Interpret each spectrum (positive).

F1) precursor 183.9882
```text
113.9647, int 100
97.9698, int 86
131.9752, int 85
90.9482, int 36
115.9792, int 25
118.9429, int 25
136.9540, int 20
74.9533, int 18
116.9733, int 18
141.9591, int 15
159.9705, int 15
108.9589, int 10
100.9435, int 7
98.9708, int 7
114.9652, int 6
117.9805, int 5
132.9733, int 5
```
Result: Likely inorganic or metal-containing ion. RT = 0.5 min

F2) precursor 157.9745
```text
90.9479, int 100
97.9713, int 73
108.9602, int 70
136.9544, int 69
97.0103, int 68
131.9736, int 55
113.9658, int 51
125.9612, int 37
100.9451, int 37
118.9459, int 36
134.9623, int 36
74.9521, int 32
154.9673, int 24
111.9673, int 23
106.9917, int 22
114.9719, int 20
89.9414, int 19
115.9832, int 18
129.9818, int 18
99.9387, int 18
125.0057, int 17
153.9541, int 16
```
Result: Likely inorganic or metal-containing ion. RT = 2.1 min

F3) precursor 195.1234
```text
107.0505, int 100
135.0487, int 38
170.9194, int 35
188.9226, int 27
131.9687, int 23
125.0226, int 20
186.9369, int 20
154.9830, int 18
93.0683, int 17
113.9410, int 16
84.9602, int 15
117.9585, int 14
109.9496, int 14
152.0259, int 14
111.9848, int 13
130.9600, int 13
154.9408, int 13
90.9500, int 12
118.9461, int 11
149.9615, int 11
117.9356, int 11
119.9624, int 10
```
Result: Ion formula probably C9H15N4O+. Possibly formed in the source. Some main peaks are unassigned, so the spectrum may be mixed. RT = 1.8 min

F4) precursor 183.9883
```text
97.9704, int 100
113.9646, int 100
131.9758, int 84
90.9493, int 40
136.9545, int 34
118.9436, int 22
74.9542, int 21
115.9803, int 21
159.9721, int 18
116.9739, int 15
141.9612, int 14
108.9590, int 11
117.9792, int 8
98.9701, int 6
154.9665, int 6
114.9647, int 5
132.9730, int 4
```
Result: Likely inorganic or metal-containing ion. RT = 1.7 min

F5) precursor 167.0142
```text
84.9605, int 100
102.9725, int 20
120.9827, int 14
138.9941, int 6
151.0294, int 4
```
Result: Likely inorganic or metal-containing ion. RT = 0.6 min

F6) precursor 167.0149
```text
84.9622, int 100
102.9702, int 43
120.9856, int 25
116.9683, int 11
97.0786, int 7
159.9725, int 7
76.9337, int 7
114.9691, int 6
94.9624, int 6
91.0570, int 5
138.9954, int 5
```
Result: Likely inorganic or metal-containing ion. RT = 2.2 min

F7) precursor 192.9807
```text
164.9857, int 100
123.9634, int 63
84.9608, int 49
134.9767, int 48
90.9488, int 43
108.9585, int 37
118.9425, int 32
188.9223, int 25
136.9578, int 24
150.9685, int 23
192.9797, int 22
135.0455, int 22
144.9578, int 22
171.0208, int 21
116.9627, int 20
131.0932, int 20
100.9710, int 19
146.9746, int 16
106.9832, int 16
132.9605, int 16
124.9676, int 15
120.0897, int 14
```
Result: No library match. No confident formula. Losses from the precursor: CO to 164.9857, CH2O2 to 146.9746, C2H4O2 to 132.9605. RT = 0.7 min

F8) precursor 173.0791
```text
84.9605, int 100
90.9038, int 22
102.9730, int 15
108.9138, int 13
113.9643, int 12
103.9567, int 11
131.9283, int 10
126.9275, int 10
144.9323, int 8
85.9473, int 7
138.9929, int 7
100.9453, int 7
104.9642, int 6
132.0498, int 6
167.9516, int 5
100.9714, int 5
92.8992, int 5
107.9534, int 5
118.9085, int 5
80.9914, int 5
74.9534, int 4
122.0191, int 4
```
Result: Likely inorganic or metal-containing ion. This scan alone may not settle the call. RT = 1.3 min

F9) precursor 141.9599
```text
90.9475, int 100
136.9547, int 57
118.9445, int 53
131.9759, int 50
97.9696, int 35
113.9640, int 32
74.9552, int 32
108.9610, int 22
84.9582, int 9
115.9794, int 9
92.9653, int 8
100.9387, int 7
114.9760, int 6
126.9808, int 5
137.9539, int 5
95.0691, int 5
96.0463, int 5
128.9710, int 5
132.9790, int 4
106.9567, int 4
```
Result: Likely inorganic or metal-containing ion. RT = 1.3 min

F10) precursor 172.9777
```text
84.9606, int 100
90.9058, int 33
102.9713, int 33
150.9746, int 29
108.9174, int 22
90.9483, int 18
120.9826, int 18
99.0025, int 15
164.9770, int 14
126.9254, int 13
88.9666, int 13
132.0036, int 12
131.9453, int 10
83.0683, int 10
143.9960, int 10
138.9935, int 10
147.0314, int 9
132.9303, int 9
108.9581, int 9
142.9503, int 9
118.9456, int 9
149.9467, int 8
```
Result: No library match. No confident formula. RT = 1.2 min

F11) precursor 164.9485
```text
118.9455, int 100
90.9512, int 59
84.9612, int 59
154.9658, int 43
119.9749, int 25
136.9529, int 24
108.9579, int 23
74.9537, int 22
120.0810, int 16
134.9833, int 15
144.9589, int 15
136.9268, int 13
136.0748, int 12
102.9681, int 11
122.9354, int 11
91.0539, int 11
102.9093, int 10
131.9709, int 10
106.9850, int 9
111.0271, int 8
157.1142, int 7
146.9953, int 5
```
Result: Likely inorganic or metal-containing ion. This scan alone may not settle the call. RT = 1.3 min

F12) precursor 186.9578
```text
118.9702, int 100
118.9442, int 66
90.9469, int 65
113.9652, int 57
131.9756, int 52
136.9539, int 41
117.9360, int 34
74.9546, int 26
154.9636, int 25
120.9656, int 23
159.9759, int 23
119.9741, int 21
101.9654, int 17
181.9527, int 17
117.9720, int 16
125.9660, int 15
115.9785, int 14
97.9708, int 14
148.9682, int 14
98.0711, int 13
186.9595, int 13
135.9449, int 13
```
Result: Likely inorganic or metal-containing ion. This scan alone may not settle the call. RT = 0.6 min

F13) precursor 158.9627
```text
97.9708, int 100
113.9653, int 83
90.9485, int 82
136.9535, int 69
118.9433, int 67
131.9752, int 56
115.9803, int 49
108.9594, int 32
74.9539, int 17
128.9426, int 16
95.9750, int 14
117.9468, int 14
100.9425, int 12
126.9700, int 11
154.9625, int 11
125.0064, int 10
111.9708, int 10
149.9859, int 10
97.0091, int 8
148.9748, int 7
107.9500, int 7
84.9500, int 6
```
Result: Likely inorganic or metal-containing ion. RT = 1.1 min

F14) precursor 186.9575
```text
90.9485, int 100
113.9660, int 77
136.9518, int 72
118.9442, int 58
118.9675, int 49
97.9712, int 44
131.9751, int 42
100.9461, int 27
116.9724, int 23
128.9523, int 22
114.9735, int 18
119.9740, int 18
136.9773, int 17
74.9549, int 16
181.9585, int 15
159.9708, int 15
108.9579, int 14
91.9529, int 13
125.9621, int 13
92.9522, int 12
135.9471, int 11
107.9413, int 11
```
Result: Likely inorganic or metal-containing ion. RT = 1.1 min

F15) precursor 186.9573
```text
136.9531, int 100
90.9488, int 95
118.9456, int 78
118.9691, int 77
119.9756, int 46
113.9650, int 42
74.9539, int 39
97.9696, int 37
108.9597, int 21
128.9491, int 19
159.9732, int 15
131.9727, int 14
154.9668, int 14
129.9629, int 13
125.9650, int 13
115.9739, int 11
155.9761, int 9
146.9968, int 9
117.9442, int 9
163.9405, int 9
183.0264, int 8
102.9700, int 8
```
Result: Likely inorganic or metal-containing ion. RT = 1.7 min

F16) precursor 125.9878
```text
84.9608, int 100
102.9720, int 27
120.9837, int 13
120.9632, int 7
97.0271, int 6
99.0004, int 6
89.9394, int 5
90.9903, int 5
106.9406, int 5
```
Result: Likely calcium adduct ion: CaC3H4NO2+. RT = 1.2 min

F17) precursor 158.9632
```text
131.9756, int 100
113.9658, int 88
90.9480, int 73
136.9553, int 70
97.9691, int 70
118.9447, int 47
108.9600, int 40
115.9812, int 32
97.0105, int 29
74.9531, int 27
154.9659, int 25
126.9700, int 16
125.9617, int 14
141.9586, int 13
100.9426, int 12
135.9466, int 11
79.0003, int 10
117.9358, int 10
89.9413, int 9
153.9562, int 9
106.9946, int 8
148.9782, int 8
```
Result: Likely inorganic or metal-containing ion. RT = 0.6 min

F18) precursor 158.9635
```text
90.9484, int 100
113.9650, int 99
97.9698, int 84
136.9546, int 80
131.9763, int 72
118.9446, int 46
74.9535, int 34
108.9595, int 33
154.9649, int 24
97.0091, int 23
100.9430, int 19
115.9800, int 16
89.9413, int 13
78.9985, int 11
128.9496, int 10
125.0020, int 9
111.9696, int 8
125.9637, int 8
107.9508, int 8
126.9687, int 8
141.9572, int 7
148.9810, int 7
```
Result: Likely inorganic or metal-containing ion. RT = 1.8 min

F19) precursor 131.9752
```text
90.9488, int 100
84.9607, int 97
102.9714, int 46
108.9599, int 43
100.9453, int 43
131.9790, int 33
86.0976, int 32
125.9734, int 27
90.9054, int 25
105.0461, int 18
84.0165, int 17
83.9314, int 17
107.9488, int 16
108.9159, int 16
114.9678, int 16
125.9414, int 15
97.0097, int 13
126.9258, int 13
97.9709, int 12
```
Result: Likely inorganic or metal-containing ion. This scan alone may not settle the call. RT = 2.1 min

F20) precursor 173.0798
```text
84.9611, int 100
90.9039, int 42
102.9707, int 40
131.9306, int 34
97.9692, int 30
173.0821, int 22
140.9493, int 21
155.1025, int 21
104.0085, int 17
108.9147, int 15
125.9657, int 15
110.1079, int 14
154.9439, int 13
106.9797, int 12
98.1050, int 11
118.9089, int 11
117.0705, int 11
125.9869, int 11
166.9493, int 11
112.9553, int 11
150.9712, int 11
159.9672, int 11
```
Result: Likely inorganic or metal-containing ion. This scan alone may not settle the call. RT = 1.9 min

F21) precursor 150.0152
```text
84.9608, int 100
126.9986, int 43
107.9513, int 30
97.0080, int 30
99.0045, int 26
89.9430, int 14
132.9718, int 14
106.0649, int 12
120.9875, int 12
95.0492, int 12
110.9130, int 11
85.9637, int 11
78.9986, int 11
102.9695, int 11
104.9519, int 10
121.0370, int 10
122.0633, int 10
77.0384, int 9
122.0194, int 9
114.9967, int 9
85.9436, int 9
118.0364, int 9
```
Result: Likely inorganic or metal-containing ion. This scan alone may not settle the call. RT = 1.8 min

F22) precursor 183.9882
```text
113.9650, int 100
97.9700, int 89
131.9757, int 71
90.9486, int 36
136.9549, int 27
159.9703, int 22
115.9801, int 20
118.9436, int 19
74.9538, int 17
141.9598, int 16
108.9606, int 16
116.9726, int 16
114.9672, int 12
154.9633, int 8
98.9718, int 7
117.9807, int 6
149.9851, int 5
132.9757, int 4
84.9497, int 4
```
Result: Likely inorganic or metal-containing ion. RT = 1.2 min

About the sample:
Mass spectrometer: maXis
Run type: blank
Dataset: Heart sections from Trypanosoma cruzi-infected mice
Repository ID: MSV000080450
